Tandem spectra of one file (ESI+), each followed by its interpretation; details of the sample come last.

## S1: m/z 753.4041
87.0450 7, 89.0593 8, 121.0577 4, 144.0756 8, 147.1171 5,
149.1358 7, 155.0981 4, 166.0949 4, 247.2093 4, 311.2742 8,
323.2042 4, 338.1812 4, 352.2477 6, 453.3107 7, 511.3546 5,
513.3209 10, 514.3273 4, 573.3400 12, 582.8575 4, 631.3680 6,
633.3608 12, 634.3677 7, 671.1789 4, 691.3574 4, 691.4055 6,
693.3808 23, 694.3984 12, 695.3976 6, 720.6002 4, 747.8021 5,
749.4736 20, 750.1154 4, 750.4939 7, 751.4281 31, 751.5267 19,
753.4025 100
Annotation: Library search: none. No confident formula. Mass differences fit C2H4O2 to 693.3808, C6H12O6 to 573.3400. Fragments with one fitting formula: 147.1171 C11H15+, 144.0756 C5H10N3O2+, 89.0593 C4H9O2+. Possible markers: 89.0593 (polyethylene glycol unit). RT = 6.7 min

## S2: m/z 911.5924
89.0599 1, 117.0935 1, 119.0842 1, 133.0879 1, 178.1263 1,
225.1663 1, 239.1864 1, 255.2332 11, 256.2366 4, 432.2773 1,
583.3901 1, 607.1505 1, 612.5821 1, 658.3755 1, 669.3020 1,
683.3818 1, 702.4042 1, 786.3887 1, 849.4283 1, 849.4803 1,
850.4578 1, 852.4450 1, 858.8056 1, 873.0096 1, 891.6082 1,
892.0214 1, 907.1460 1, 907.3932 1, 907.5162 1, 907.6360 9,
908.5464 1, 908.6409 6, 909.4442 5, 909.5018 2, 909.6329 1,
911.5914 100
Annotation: The ion is C44H88NaO17+. This ion alone may not settle the call. RT = 6.8 min

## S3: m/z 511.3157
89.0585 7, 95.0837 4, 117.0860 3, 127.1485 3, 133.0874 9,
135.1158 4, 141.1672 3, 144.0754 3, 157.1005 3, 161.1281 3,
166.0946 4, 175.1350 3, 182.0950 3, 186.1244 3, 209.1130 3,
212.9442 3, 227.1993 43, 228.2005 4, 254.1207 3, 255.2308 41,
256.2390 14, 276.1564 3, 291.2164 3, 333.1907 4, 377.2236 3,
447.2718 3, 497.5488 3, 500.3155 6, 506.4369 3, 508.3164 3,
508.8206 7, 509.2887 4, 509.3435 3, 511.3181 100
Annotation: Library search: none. No confident formula. Fragments with one fitting formula: 157.1005 C12H13+, 144.0754 C5H10N3O2+, 135.1158 C10H15+, 127.1485 C9H19+, 89.0585 C4H9O2+. Possible markers: 89.0585 (polyethylene glycol unit). RT = 6.7 min

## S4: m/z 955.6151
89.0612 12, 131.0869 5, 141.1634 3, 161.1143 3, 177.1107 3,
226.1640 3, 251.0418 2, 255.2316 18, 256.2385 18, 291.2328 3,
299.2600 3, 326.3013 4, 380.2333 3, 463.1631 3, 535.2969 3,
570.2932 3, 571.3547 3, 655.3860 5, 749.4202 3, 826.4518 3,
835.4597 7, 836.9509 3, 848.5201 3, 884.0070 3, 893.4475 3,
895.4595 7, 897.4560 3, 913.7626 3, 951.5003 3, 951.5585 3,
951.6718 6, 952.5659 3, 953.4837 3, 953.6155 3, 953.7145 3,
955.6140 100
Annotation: The ion is C46H92NaO18+. This ion alone may not settle the call. RT = 6.7 min

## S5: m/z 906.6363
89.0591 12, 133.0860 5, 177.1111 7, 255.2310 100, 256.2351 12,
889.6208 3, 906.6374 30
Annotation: Likely CCCCCCCCCCCCCC(=O)OCCOCCOCCOCCOCCOCCOCCOCCOCCOCCOCCOCCOCCOCCOCCO or a close isomer (C44H88O17, [M+NH4]+). Likely class: Fatty Acyls. Estimated probability 0.76. RT = 6.8 min.
Candidates for C44H88O17 [M+NH4]+, with the chance of each: 0.76 CCCCCCCCCCCCCC(=O)OCCOCCOCCOCCOCCOCCOCCOCCOCCOCCOCCOCCOCCOCCOCCO; 0.24 none of these
Peak formulas, by exact mass: m/z 906.6374 C44H92NO17+ (precursor); m/z 255.2310 C16H31O2+; m/z 177.1111 C8H17O4+; m/z 133.0860 C6H13O3+; m/z 89.0591 C4H9O2+

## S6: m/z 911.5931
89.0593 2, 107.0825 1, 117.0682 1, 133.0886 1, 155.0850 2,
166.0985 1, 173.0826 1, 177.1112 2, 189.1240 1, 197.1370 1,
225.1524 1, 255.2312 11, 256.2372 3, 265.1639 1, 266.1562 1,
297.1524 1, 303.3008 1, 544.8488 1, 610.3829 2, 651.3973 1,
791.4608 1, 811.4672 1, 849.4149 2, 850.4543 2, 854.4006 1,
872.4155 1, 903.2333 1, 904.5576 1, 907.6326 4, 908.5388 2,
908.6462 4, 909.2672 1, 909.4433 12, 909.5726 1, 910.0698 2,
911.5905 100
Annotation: The ion is C44H88NaO17+. This ion alone may not settle the call. RT = 6.7 min

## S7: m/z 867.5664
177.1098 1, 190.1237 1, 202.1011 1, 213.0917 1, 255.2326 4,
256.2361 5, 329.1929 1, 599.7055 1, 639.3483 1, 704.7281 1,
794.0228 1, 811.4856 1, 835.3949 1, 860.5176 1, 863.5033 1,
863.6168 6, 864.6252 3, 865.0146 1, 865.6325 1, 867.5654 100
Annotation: Tentative composition C42H84NaO16+. This ion alone may not settle the call. RT = 6.8 min

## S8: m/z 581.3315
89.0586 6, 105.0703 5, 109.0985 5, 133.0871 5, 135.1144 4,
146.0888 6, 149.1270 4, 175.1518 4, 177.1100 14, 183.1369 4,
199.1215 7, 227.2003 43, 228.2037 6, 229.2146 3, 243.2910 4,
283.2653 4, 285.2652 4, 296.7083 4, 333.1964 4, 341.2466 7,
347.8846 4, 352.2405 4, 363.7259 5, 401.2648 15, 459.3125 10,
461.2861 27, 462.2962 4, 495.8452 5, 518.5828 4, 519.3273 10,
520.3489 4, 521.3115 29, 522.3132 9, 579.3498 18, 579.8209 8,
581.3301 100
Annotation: Tentative composition C31H49O10+. This scan alone may not settle the call. Estimated probability 0.74. RT = 6.7 min.
Peak formulas, by exact mass: m/z 581.3301 C31H49O10+ (precursor); m/z 521.3115 C29H45O8+; m/z 519.3273 C30H47O7+; m/z 461.2861 C27H41O6+; m/z 459.3125 C28H43O5+; m/z 341.2466 C23H33O2+; m/z 229.2146 C14H29O2+; m/z 227.2003 C14H27O2+; m/z 183.1369 C11H19O2+; m/z 105.0703 C8H9+; m/z 89.0586 C4H9O2+

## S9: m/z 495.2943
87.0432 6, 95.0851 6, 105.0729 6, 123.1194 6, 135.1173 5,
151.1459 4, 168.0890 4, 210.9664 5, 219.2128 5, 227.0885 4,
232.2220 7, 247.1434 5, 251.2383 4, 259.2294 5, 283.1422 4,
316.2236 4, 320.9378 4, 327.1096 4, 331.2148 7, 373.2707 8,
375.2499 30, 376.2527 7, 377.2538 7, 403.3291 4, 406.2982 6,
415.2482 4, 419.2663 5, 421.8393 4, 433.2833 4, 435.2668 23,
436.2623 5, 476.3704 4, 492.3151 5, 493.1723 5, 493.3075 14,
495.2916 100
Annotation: Tentative composition C25H44NaO8+. This scan alone may not settle the call. RT = 6.7 min

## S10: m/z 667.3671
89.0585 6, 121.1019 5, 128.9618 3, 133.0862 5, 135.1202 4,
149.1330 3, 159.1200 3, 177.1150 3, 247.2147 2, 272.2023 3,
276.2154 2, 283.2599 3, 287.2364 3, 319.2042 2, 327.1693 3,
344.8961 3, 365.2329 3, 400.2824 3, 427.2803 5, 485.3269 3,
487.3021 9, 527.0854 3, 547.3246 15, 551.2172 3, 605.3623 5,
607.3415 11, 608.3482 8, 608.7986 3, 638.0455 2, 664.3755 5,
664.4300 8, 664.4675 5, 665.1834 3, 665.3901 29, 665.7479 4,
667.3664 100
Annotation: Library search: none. No confident formula. Mass differences fit C6H12O6 to 487.3021. Fragments with one fitting formula: 149.1330 C11H17+, 133.0862 C6H13O3+, 121.1019 C9H13+, 89.0585 C4H9O2+. Possible markers: 133.0862 (polyethylene glycol unit), 89.0585 (polyethylene glycol unit). RT = 6.7 min

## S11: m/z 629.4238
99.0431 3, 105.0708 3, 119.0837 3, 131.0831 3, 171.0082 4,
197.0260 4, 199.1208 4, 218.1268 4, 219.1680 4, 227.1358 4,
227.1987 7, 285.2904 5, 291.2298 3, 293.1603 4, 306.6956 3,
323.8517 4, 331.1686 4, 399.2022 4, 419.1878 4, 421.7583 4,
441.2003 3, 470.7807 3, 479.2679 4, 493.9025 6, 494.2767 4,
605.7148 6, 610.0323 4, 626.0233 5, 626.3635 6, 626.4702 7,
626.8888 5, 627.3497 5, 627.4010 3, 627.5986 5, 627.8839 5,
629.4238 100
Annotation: Tentative composition C34H61O10+. This scan alone may not settle the call. RT = 6.7 min

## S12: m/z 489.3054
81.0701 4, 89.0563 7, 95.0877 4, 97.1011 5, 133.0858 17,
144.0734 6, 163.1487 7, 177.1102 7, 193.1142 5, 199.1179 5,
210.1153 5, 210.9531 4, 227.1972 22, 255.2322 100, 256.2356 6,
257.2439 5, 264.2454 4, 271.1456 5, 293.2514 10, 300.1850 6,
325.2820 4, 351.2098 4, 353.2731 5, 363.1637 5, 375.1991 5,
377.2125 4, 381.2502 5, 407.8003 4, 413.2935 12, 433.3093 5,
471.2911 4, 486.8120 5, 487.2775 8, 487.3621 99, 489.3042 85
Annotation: Tentative composition C25H45O9+. This spectrum alone may not be enough to confirm it. RT = 6.7 min

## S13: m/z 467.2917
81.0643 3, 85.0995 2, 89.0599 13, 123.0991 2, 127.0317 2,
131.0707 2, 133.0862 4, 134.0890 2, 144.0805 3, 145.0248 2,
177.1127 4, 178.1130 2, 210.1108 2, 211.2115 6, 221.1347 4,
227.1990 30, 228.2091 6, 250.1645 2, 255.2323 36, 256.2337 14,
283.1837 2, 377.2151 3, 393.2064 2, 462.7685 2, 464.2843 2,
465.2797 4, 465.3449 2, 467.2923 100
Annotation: [M+Na]+ of C31H40O2; best candidate, uncertain: Menaquinone-4, CC(C)=CCCC(C)=CCCC(C)=CCCC(C)=CCC1=C(C)C(=O)c2ccccc2C1=O. This scan alone may not settle the call. Estimated probability 0.53. RT = 6.8 min.
Candidates for C31H40O2 [M+Na]+, with the chance of each: 0.53 Menaquinone-4, CC(C)=CCCC(C)=CCCC(C)=CCCC(C)=CCC1=C(C)C(=O)c2ccccc2C1=O; 0.47 none of these
Peak formulas, by exact mass: m/z 467.2923 C31H40NaO2+ (precursor); m/z 255.2323 C16H31O2+; m/z 227.1990 C14H27O2+; m/z 145.0248 C7H6NaO2+

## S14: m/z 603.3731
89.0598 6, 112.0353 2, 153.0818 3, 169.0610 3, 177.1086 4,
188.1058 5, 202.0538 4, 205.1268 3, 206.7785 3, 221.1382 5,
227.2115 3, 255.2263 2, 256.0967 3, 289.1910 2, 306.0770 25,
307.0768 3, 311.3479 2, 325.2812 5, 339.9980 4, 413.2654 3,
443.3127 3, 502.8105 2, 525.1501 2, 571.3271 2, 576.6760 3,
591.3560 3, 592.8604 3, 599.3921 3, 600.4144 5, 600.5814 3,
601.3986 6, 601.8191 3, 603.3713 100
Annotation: Tentative composition C29H56NaO11+. This ion alone may not settle the call. RT = 6.7 min

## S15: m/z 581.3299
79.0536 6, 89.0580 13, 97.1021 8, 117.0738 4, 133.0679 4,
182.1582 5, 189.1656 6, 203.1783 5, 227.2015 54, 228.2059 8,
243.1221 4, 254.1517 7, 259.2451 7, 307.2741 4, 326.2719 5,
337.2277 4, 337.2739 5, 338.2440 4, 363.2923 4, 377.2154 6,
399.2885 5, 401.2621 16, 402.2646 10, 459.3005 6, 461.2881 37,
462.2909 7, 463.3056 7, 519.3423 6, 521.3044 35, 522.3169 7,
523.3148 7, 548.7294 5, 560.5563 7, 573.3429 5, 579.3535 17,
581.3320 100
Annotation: Tentative composition C31H49O10+. This scan alone may not settle the call. RT = 6.7 min

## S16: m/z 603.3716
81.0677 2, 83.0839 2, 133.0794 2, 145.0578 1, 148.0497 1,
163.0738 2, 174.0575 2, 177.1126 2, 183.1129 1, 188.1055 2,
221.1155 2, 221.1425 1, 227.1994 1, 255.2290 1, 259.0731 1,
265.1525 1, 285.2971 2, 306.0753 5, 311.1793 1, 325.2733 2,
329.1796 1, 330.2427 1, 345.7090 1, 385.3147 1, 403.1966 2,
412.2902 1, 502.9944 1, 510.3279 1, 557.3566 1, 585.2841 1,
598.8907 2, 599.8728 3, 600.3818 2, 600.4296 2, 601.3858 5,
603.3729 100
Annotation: Tentative composition C29H56NaO11+. This ion alone may not settle the call. RT = 6.7 min

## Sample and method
Sample origin: Homo sapiens
Instrument: maXis
Study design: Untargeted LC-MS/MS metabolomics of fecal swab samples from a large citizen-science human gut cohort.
Clinical group: unhealthy (not otherwise specified)
Extract: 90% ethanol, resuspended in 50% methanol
Material: feces
Study: AmericanGut3K dataset
Tags: Fecal
